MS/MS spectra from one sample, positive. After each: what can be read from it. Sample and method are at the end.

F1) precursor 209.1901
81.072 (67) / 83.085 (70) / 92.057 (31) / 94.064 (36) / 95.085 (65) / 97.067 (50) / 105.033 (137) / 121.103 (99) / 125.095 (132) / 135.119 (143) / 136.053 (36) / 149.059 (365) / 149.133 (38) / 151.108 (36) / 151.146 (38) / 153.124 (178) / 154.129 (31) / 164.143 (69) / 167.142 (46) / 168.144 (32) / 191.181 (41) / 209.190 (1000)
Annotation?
Precursor loses C3H6 to 167.142. Composition C14H25O+; not identified further. A better scan would help confirm this. Retention 259 s.

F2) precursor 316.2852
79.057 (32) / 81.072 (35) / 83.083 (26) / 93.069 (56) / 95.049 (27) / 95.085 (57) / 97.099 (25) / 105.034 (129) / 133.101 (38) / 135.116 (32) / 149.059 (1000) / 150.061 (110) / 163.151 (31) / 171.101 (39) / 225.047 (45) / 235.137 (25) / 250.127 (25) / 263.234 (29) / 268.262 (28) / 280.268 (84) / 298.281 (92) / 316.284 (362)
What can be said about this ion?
Composition C18H38NO3+; not identified further. A better scan would help confirm this. Retention 256 s.

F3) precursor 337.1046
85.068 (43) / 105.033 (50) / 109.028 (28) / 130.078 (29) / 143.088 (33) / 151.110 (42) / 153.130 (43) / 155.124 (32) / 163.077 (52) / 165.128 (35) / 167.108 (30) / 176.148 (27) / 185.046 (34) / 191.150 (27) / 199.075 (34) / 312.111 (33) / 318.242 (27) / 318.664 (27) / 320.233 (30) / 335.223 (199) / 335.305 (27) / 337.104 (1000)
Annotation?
Tentative composition C18H18NaO5+. Another ion of the same compound would help confirm this. Retention 260 s.

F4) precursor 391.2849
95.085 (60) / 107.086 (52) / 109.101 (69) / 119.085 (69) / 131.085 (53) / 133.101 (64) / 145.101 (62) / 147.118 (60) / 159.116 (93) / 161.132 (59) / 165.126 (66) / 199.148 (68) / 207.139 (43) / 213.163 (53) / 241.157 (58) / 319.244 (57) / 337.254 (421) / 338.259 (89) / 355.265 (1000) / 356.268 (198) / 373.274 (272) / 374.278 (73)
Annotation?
Main product ions: 159.116 C12H15+, 119.085 C9H11+, 109.101 C8H13+. Composition C24H39O4+; not identified further. Retention 257 s.

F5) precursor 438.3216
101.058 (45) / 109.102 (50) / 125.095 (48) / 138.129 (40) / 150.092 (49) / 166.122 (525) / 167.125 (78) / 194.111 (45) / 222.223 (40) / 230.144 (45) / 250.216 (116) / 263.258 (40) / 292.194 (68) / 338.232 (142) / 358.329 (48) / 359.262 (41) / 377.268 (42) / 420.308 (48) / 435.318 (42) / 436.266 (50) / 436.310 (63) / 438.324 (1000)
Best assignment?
Tentative formulas, best first: C25H44NO5+ (score 0.90, explains 40%). The first would be C25H43NO5 as [M+H]+. Under C25H44NO5+: assigned ions: 338.232 C19H32NO4+, 250.216 C16H28NO+, 166.122 C10H16NO+. Retention 261 s.

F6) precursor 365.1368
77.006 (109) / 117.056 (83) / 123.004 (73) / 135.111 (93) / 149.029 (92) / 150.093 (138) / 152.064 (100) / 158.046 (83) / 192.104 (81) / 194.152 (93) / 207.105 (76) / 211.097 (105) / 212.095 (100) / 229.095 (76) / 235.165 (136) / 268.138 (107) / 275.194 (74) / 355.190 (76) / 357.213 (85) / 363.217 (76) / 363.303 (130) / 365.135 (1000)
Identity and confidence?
Tentative composition C20H22NaO5+. A better scan would help confirm this. Retention 262 s.

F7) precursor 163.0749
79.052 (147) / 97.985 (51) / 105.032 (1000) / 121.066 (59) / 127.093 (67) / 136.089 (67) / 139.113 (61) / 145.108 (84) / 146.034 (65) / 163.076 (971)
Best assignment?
Composition C10H11O2+; not identified further. A better scan would help confirm this. Retention 253 s.

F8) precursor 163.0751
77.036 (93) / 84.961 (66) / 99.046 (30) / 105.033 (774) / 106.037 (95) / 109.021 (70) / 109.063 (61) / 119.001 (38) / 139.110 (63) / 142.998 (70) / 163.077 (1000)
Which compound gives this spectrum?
Tentative formulas, best first: C10H11O2+ (score 0.38, explains 28%). Retention 252 s.

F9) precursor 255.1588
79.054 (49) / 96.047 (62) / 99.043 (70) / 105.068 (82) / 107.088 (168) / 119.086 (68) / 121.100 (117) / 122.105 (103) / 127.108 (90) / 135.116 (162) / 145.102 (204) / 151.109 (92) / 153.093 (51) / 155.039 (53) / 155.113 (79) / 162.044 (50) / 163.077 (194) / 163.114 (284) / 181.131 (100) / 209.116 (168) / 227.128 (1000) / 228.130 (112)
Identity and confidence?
Precursor loses C2H6O to 209.116. Fragment formulas: 209.116 C12H17O3+, 135.116 C10H15+, 121.100 C9H13+, 119.086 C9H11+, 99.043 C5H7O2+, 79.054 C6H7+. Tentative composition C14H23O4+. Retention 255 s.

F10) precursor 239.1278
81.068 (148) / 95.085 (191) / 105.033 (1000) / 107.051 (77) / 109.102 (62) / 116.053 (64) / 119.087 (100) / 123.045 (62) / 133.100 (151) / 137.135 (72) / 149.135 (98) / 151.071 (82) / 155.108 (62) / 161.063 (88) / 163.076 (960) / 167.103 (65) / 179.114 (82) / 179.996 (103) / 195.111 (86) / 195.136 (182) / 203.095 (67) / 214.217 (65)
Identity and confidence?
Precursor loses CO2 to 195.136. Fragment formulas: 163.076 C10H11O2+, 105.033 C7H5O+, 95.085 C7H11+. C13H19O4+; most likely C13H18O4 as [M+H]+. No structure assigned. Likely class: Benzene and substituted derivatives. Retention 262 s.

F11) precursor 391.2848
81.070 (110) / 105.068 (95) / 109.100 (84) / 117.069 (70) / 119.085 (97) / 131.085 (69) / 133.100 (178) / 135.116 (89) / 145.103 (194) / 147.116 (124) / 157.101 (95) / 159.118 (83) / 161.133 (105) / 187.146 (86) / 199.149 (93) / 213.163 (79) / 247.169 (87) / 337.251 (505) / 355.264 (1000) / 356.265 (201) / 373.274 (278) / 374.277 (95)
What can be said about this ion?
Precursor loses 3 H2O to 337.251. Composition C24H39O4+; not identified further. A better scan would help confirm this. Retention 256 s.

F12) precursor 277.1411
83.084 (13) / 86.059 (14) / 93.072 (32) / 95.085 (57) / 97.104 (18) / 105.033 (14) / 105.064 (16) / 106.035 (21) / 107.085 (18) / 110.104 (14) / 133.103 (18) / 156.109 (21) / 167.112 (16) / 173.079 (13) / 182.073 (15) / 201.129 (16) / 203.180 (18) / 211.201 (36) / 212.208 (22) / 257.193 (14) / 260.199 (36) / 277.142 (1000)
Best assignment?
Small ions: 107.085 C8H11+, 95.085 C7H11+, 86.059 C4H8NO+. Retention 254 s.

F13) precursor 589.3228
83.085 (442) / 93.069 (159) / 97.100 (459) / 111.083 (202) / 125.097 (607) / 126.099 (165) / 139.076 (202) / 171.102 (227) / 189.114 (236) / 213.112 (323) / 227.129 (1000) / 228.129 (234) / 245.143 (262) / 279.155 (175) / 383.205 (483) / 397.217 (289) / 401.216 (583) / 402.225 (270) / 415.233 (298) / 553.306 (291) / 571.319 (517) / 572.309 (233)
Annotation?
Small ions: 93.069 C7H9+, 83.085 C6H11+. Retention 258 s.

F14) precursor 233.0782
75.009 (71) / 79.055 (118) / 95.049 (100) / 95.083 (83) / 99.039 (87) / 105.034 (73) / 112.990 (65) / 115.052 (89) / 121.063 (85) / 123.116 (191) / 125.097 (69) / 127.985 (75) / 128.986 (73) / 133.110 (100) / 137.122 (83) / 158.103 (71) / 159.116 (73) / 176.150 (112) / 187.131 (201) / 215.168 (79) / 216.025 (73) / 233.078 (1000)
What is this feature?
Tentative composition C11H14NaO4+. A better scan would help confirm this. Retention 255 s.

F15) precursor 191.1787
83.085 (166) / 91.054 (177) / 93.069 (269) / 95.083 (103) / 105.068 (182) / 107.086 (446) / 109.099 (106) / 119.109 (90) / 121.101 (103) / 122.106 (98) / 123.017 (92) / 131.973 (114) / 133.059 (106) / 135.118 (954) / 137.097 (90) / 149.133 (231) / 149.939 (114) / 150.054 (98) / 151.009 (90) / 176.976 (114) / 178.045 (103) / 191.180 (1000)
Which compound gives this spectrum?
Fragment formulas: 107.086 C8H11+, 93.069 C7H9+, 91.054 C7H7+, 83.085 C6H11+. Tentative composition C14H23+. Retention 259 s.

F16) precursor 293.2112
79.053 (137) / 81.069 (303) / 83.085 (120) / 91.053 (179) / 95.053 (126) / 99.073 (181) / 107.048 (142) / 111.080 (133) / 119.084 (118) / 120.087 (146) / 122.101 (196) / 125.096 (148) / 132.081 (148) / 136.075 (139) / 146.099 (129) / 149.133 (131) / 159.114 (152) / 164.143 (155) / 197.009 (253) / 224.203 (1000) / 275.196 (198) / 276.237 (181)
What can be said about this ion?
Fragments: 125.096 C8H13O+, 111.080 C7H11O+, 107.048 C7H7O+, 83.085 C6H11+, 81.069 C6H9+, 79.053 C6H7+. Tentative composition C18H29O3+. Some main peaks are unassigned, so the spectrum may be mixed. Retention 253 s.

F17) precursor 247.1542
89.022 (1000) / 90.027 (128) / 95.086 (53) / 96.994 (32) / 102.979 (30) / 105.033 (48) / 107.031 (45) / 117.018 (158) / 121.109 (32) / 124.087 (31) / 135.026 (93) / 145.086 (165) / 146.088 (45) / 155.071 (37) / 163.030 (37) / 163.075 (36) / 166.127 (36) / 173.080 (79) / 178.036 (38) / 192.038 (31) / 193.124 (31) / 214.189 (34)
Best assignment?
C12H23O5+; most likely C12H22O5 as [M+H]+. No structure assigned. A better scan would help confirm this. Retention 251 s.
Possible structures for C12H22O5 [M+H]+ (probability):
  0.13 butyl 2-(2-butoxy-2-oxoethoxy)acetate, CCCCOC(=O)COCC(=O)OCCCC
  0.09 dibutyl (s)-malate, CCCCOC(=O)CC(O)C(=O)OCCCC
  0.78 something else

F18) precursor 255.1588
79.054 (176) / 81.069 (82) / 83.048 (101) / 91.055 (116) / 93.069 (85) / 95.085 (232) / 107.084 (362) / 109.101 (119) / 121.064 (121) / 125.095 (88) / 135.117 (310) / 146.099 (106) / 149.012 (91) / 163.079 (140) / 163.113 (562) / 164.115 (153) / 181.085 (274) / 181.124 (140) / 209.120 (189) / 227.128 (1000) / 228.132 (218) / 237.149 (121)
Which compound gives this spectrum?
Precursor loses C2H4 to 227.128, C6H10O4 to 109.101. Tentative composition C14H23O4+. A better scan would help confirm this. Retention 253 s.

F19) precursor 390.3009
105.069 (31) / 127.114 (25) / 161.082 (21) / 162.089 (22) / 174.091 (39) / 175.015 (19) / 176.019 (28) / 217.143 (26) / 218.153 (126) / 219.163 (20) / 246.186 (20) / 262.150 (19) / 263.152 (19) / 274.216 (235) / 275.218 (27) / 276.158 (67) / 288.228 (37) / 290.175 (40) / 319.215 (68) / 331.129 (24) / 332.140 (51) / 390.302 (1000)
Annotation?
Tentative formulas, best first: C24H40NO3+ (score 0.55, explains 37%). The first would be C24H39NO3 as [M+H]+. Under C24H40NO3+: assigned ions: 290.175 C17H24NO3+, 276.158 C16H22NO3+, 274.216 C18H28NO+, 218.153 C14H20NO+, 174.091 C11H12NO+, 105.069 C8H9+. Retention 263 s.

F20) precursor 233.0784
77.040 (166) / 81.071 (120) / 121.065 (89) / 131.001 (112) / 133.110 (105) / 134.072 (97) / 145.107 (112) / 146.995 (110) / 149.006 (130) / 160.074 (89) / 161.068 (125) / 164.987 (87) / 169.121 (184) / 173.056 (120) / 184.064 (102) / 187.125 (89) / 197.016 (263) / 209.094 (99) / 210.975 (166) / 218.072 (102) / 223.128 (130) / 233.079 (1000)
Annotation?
Precursor loses C2H4O2 to 173.056. Small ions: 121.065 C8H9O+. Retention 254 s.

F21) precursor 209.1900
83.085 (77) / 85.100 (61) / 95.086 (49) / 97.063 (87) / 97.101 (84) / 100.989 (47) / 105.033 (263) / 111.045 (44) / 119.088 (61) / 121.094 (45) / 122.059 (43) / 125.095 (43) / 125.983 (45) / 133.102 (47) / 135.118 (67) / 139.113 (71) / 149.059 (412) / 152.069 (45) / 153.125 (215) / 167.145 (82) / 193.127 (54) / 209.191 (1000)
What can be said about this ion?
Small ions: 97.101 C7H13+, 83.085 C6H11+. Retention 258 s.

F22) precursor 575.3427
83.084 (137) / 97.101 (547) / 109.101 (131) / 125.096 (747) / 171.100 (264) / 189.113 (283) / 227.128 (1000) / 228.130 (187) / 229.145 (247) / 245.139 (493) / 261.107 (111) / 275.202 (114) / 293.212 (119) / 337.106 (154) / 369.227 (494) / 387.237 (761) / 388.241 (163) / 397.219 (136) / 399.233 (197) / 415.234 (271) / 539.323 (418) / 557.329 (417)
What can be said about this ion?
Precursor loses H2O to 557.329. Tentative composition C29H51O11+. A better scan would help confirm this. Retention 264 s.

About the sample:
Sample origin: Homo sapiens
Instrument: maXis
Sample metadata: clinical group: vaginal birth; material: stool; treatment: antibiotic use within <6 months; extract: 90% EtOH
Project: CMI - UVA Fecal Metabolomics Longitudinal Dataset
